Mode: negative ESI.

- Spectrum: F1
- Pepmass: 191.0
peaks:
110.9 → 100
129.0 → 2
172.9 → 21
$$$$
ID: Ion formula probably C6H7O7-.

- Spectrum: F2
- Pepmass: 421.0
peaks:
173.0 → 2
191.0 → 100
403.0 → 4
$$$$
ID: Reads as inorganic or metal-containing ion. Estimated probability 0.65.

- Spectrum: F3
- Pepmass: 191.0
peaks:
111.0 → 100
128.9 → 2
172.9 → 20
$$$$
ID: Ion formula probably C6H7O7-. Estimated probability 0.76.
Structure candidates for C6H8O7 [M-H]-, most likely first: 0.11 Citric acid, O=C(O)CC(O)(CC(=O)O)C(=O)O; 0.89 none of these

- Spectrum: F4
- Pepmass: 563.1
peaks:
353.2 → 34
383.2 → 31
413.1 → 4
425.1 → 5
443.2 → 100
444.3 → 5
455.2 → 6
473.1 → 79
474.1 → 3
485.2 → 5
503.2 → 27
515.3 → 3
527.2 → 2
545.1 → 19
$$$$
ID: Tentatively 6'-Malonyl-3-Glu Medicarpin (NMR), COc1ccc2c(c1)OC1c3ccc(OC4OC(COC(=O)CC(=O)O)C(O)C(O)C4O)cc3OCC21 or a related isomer (C25H26O12, [M+HCOO]-). Estimated probability 0.52.

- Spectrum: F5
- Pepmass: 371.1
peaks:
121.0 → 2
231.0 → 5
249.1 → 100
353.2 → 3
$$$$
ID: Ion formula probably C16H19O10-.

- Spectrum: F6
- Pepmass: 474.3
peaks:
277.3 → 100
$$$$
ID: Ion formula probably C23H41NO7P-.

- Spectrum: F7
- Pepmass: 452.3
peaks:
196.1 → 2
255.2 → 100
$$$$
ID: Ion formula probably C21H43NO7P-.

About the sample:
Acquired on: LTQ-FT
